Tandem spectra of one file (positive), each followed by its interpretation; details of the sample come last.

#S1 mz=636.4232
99.079 4
123.039 4
124.998 7
171.061 4
179.070 4 C10H11O3+
184.073 100 C5H15NO4P+
186.077 4
259.197 4
268.000 4
636.425 30 precursor
ID: C32H63NO9P+; most likely C32H62NO9P as [M+H]+. No structure assigned. Likely class: Glycerophospholipids. Estimated probability 0.70. Elutes at 541 s.

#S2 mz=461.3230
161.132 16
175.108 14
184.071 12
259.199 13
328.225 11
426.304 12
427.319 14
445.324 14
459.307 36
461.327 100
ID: Low-mass fragments fit 161.132 C12H17+. Candidate ion formulas, none certain: C23H45N2O7+ (score 0.09, explains 38%). Elutes at 540 s.

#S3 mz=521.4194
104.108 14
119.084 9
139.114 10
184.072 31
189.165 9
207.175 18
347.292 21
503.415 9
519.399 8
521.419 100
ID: Unassigned. Elutes at 559 s.

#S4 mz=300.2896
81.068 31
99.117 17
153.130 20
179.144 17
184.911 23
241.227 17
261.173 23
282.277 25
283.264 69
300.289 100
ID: Ion formula C18H38NO2+; adduct and structure open. Elutes at 551 s.

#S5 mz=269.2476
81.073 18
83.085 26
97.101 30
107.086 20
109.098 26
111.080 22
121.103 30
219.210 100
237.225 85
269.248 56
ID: Ion formula C17H33O2+; adduct and structure open. Elutes at 543 s.

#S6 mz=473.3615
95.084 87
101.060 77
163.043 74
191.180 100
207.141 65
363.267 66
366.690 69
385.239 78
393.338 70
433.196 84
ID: Ion formula probably C30H49O4+. Much of the strong signal is not assigned to this ion. Elutes at 541 s.

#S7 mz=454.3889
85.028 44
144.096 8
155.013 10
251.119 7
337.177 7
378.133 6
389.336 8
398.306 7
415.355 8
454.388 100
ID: Ion formula probably C27H52NO4+. Elutes at 554 s.

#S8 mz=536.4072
86.096 12 C5H12N+
104.107 50 C5H14NO+
105.112 7
124.999 18 C2H6O4P+
166.064 3
184.073 100 C5H15NO4P+
185.076 3
355.313 5
534.394 6
536.409 46 precursor
ID: A weak lead: LPC O-20:1, C28H58NO6P, [M+H]+. Estimated probability 0.54. Elutes at 548 s.

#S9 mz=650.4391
124.999 4
184.073 100 C5H15NO4P+
185.077 9
333.240 2
650.440 38 precursor
ID: A weak lead: PC 25:1;O, C33H64NO9P, [M+H]+. A better scan would help confirm this. Estimated probability 0.69. Elutes at 553 s.

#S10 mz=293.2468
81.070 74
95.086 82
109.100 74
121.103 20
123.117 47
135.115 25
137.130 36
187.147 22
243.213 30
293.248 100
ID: Ion formula C19H33O2+; adduct and structure open. A better scan would help confirm this. Elutes at 551 s.

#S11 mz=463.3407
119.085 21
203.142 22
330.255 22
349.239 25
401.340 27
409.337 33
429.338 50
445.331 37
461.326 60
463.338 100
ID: Ion formula probably C28H47O5+. Elutes at 554 s.

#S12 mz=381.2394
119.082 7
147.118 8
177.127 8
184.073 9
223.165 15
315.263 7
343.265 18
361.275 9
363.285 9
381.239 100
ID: Low-mass fragments fit 119.082 C4H11N2O2+. Elutes at 557 s.

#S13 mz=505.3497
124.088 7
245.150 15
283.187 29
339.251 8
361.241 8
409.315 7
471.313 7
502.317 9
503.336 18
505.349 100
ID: Ion formula probably C28H50NaO6+. Elutes at 550 s.

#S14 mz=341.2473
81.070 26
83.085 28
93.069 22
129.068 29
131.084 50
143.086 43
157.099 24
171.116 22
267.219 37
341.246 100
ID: Ion formula probably C23H33O2+. Much of the strong signal is not assigned to this ion. Elutes at 558 s.

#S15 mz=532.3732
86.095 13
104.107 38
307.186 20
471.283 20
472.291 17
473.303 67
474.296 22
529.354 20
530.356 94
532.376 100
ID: Ion formula probably C26H56NNaO6P+. Elutes at 538 s.

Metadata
Sample origin: Homo sapiens
Instrument: maXis 4G
Preparation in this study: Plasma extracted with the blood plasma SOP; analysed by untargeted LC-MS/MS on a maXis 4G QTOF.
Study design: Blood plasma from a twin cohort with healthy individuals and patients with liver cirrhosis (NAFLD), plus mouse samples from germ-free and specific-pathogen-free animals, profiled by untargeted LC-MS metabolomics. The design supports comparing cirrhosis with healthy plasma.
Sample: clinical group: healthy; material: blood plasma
Data set: Nobel twin study blood plasma
Keywords: blood, serum, twins, NAFLD, Cirrhosis
